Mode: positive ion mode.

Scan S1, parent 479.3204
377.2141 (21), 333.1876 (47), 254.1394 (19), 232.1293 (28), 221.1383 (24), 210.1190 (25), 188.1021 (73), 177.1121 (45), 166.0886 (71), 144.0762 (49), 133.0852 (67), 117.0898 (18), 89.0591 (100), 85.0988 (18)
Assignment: Low-mass fragments fit 144.0762 C5H10N3O2+, 89.0591 C4H9O2+. tR 380 s.

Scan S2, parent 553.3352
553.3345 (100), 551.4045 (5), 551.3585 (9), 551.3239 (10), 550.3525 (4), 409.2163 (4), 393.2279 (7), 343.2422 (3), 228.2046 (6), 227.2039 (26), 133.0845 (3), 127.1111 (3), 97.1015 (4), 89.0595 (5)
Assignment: Tentative composition C30H49O9+. This scan alone may not settle the call. tR 368 s.

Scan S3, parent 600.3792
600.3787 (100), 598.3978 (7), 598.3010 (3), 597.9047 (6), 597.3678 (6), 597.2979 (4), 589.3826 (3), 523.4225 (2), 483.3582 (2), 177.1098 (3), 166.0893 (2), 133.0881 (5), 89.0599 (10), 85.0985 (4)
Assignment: Low-mass fragments fit 89.0599 C4H9O2+. tR 378 s.

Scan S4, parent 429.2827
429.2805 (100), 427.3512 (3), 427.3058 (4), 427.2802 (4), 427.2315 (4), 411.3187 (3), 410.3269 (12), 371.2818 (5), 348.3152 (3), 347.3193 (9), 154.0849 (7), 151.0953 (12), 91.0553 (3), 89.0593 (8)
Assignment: Low-mass fragments fit 89.0593 C4H9O2+. tR 367 s.

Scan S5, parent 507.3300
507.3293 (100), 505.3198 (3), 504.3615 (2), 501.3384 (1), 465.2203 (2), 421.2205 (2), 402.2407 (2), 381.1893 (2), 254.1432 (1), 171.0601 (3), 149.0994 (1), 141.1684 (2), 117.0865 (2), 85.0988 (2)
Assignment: Tentative composition C29H47O7+. This scan alone may not settle the call. tR 377 s.

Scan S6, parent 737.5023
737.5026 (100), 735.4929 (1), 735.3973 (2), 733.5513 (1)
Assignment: Tentative composition C36H74NaO13+. Another ion of the same compound would help confirm this. tR 380 s.

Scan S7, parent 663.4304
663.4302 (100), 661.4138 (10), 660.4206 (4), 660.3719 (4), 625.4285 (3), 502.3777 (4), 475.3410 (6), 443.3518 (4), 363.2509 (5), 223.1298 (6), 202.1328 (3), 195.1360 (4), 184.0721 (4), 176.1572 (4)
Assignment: Not annotated. tR 367 s.

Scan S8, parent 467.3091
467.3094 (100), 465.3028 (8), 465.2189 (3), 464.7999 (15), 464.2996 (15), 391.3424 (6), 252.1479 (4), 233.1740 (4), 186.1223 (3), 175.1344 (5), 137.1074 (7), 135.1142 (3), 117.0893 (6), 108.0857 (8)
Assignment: Low-mass fragments fit 137.1074 C8H13N2+. tR 372 s.

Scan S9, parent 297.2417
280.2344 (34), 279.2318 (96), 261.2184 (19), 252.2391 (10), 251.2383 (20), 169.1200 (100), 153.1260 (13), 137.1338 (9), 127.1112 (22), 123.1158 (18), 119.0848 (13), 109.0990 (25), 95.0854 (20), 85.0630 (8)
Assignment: Composition C18H33O3+; not identified further. This scan alone may not settle the call. tR 371 s.

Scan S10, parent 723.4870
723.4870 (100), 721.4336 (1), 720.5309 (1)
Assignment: Tentative composition C35H72NaO13+. Another ion of the same compound would help confirm this. tR 363 s.

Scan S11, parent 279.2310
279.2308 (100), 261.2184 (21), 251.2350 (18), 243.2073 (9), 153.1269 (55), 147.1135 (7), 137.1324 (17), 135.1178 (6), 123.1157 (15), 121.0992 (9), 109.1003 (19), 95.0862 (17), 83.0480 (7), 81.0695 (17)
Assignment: Tentatively the lipid FA 18:2;O (C18H32O3, [M+H-H2O]+). Confidence 0.56. tR 374 s.
Peaks:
279.2308 C18H31O2+ precursor
153.1269 C10H17O+
137.1324 C10H17+
123.1157 C9H15+
109.1003 C8H13+
95.0862 C7H11+
83.0480 C5H7O+
81.0695 C6H9+

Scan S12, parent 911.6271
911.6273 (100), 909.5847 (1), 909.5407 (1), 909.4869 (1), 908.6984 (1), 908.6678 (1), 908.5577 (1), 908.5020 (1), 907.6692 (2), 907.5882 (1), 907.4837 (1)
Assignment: Tentative composition C45H92NaO16+. Another ion of the same compound would help confirm this. tR 371 s.

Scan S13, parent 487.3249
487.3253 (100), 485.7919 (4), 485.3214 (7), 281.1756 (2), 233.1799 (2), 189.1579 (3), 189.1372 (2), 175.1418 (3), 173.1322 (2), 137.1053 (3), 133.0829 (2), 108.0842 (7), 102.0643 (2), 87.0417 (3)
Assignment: Tentative composition C24H48NaO8+. Another ion of the same compound would help confirm this. tR 369 s.

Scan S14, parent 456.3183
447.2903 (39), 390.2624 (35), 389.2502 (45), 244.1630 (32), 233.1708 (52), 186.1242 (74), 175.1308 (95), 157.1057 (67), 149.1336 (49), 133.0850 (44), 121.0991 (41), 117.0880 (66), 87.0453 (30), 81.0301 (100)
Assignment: Tentative composition C21H46NO9+. This scan alone may not settle the call. Some main peaks are unassigned, so the spectrum may be mixed. tR 372 s.

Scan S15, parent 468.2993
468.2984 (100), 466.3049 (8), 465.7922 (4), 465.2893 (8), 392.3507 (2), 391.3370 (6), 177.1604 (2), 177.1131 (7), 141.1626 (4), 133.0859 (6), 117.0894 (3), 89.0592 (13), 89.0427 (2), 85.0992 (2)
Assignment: Low-mass fragments fit 133.0859 C6H13O3+, 89.0592 C4H9O2+. tR 379 s.

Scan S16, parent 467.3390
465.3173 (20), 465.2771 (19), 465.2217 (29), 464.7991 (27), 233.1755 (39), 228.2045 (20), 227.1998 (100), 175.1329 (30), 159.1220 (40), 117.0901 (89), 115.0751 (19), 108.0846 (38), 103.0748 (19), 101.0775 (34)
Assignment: Tentative composition C27H47O6+. This scan alone may not settle the call. tR 369 s.

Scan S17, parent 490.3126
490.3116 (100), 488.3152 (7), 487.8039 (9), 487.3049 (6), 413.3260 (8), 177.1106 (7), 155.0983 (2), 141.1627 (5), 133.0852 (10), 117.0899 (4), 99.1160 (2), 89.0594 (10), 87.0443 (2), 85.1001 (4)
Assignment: Low-mass fragments fit 99.1160 C7H15+, 89.0594 C4H9O2+, 87.0443 C4H7O2+. tR 377 s.

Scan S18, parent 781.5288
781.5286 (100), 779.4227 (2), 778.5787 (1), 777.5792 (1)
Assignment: Tentative composition C38H78NaO14+. Another ion of the same compound would help confirm this. tR 379 s.

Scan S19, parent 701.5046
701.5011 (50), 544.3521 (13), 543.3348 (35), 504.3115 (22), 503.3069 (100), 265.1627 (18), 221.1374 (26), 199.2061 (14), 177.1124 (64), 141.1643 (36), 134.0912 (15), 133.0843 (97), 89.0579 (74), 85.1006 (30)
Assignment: Tentative composition C35H73O13+. Another ion of the same compound would help confirm this. Confidence 0.70. tR 363 s.
Peaks:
701.5011 C35H73O13+ precursor
543.3348 C25H51O12+
503.3069 C22H47O12+
221.1374 C10H21O5+
199.2061 C13H27O+
177.1124 C8H17O4+
141.1643 C10H21+
85.1006 C6H13+

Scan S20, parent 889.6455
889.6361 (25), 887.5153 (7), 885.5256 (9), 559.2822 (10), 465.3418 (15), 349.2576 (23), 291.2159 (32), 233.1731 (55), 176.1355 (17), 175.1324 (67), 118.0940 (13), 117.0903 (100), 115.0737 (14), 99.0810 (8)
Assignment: [M+H]+ of C45H92O16; best candidate, uncertain: CC(O)COC(C)COC(C)COC(C)COC(C)COC(C)COC(C)COC(C)COC(C)COC(C)COC(C)COC(C)COC(C)COC(C)COC(C)CO. This scan alone may not settle the call. Confidence 0.65. tR 373 s.
Peaks:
889.6361 C45H93O16+ precursor
465.3418 C24H49O8+
349.2576 C18H37O6+
291.2159 C15H31O5+
175.1324 C9H19O3+
117.0903 C6H13O2+
99.0810 C6H11O+
Structure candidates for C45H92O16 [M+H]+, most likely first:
CC(O)COC(C)COC(C)COC(C)COC(C)COC(C)COC(C)COC(C)COC(C)COC(C)COC(C)COC(C)COC(C)COC(C)COC(C)CO, p=0.65
not listed, p=0.35

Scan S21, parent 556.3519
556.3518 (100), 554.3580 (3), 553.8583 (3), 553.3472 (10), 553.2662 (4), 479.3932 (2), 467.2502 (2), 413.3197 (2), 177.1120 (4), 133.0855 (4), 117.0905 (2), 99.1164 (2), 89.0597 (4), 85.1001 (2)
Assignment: Low-mass fragments fit 133.0855 C6H13O3+, 99.1164 C7H15+, 89.0597 C4H9O2+. tR 376 s.

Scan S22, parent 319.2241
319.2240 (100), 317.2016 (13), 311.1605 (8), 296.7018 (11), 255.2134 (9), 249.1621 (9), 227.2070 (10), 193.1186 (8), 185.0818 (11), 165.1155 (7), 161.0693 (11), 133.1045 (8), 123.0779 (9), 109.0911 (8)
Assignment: Composition C18H32NaO3+; not identified further. Another ion of the same compound would help confirm this. tR 368 s.

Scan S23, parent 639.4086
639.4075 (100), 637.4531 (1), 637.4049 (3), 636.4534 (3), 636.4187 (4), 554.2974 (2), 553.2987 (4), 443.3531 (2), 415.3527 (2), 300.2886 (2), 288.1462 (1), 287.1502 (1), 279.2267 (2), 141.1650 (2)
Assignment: Tentative composition C33H60NaO10+. This scan alone may not settle the call. tR 374 s.

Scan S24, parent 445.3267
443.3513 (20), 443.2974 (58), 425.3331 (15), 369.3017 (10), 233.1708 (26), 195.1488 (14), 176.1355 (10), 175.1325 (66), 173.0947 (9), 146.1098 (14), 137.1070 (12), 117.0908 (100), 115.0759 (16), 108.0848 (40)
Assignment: Low-mass fragments fit 137.1070 C8H13N2+, 117.0908 C6H13O2+, 115.0759 C6H11O2+. tR 371 s.

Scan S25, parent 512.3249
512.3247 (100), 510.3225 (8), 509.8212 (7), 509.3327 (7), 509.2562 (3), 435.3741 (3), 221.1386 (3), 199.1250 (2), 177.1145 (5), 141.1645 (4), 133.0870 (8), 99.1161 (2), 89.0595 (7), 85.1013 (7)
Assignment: Low-mass fragments fit 99.1161 C7H15+, 89.0595 C4H9O2+, 85.1013 C6H13+. tR 378 s.

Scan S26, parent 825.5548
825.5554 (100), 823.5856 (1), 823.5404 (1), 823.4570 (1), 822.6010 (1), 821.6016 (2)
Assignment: Tentative composition C40H82NaO15+. Another ion of the same compound would help confirm this. tR 379 s.

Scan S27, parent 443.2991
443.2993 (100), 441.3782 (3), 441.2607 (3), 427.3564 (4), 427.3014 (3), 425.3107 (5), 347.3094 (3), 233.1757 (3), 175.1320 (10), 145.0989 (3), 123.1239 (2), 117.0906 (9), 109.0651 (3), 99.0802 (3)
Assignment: Low-mass fragments fit 117.0906 C6H13O2+, 109.0651 C7H9O+, 99.0802 C6H11O+. tR 369 s.

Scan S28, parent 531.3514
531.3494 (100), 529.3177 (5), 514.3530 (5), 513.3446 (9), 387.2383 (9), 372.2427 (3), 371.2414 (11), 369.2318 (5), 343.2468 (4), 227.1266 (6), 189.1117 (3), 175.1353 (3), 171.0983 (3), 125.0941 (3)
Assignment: Tentative composition C26H52NaO9+. Another ion of the same compound would help confirm this. tR 368 s.

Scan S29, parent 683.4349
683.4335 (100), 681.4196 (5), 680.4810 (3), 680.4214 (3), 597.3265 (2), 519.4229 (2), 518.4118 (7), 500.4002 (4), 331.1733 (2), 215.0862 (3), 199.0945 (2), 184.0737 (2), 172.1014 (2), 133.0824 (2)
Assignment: Tentative composition C37H63O11+. This scan alone may not settle the call. tR 375 s.
